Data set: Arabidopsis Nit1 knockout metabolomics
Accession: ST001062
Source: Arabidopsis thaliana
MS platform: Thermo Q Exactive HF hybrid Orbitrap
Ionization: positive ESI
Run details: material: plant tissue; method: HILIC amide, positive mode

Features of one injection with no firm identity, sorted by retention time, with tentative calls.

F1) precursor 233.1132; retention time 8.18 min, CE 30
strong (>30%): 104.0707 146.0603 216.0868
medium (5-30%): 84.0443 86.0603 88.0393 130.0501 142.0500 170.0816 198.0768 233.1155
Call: Likely formula C9H16N2O5 ([M+H]+, ion C9H17N2O5+). The spectrum may be mixed.
Assigned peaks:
- m/z 233.1155 C9H17N2O5+ precursor
- m/z 216.0868 C9H14NO5+ (loss of NH3)
- m/z 198.0768 C9H12NO4+ (loss of H2O + NH3)
- m/z 170.0816 C8H12NO3+ (loss of CH5NO2)
- m/z 142.0500 C6H8NO3+ (loss of C3H9NO2)
- m/z 130.0501 C5H8NO3+
- m/z 104.0707 C4H10NO2+
- m/z 88.0393 C3H6NO2+
- m/z 86.0603 C4H8NO+
- m/z 84.0443 C4H6NO+
Ranked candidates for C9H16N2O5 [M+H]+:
- 0.34 gamma-Glutamyl-GABA, NC(CCC(=O)NCCCC(=O)O)C(=O)O
- 0.66 other

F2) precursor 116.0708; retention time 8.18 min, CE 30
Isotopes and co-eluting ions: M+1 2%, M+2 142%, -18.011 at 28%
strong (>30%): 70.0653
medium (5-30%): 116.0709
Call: Likely formula C5H9NO2 ([M+H]+, ion C5H10NO2+). Class: Carboxylic acids and derivatives. This scan alone may not settle the call.
Assigned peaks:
- m/z 116.0709 C5H10NO2+ precursor
- m/z 70.0653 C4H8N+ (loss of CH2O2)
Ranked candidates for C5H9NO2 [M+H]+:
- 0.32 Proline, O=C(O)C1CCCN1
- 0.03 Allylglycine, C=CCC(N)C(=O)O
- 0.65 other

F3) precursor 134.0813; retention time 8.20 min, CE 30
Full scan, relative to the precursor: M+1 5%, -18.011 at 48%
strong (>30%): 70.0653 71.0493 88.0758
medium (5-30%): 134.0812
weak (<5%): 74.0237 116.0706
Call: Likely NC(CCCO)C(=O)O (C5H11NO3, [M+H]+). Class: Carboxylic acids and derivatives.
Assigned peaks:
- m/z 134.0812 C5H12NO3+ precursor
- m/z 88.0758 C4H10NO+ (loss of CH2O2)
- m/z 71.0493 C4H7O+ (loss of CH5NO2)
- m/z 70.0653 C4H8N+ (loss of CH2O2 + H2O)
Ranked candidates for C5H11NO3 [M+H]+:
- 0.74 NC(CCCO)C(=O)O
- 0.26 other

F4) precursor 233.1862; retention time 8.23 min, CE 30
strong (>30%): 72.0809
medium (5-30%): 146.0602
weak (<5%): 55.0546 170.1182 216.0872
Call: Best ion formula, uncertain: C11H25N2O3+. The spectrum may be mixed.
Assigned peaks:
- m/z 72.0809 C4H10N+
- m/z 55.0546 C4H7+

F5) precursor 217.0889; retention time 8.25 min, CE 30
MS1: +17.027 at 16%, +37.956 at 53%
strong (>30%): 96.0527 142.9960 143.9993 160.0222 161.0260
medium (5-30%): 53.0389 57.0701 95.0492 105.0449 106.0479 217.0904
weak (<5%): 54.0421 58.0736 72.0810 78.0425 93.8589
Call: Probably not a sample metabolite as such: magnesium adduct ion, MgC4H16N3O4Na+.

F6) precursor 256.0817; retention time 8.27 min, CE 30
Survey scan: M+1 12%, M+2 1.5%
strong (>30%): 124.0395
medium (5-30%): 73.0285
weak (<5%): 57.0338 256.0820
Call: Likely ribosylnicotinic acid, O=C([O-])c1ccc[n+](C2OC(CO)C(O)C2O)c1 (C11H14NO6, [M]+).
Assigned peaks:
- m/z 256.0820 C11H14NO6+ precursor
- m/z 124.0395 C6H6NO2+ (*[n+]1cccc(C(=O)[O-])c1)
- m/z 73.0285 C3H5O2+
- m/z 57.0338 C3H5O+
Ranked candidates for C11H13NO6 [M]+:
- 0.82 ribosylnicotinic acid, O=C([O-])c1ccc[n+](C2OC(CO)C(O)C2O)c1
- 0.18 other

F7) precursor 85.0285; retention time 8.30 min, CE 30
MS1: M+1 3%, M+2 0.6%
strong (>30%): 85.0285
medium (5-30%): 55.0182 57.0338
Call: Likely formula C4H4O2 ([M+H]+, ion C4H5O2+).
Assigned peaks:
- m/z 85.0285 C4H5O2+ precursor
- m/z 57.0338 C3H5O+ (loss of CO)
- m/z 55.0182 C3H3O+ (loss of CH2O)
Ranked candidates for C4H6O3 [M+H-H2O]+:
- 0.11 T-HCA, O=C(O)C=CCO
- 0.89 other

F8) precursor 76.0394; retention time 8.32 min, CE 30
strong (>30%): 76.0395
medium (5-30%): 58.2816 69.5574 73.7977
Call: Best ion formula, uncertain: C2H6NO2+. This scan alone may not settle the call.
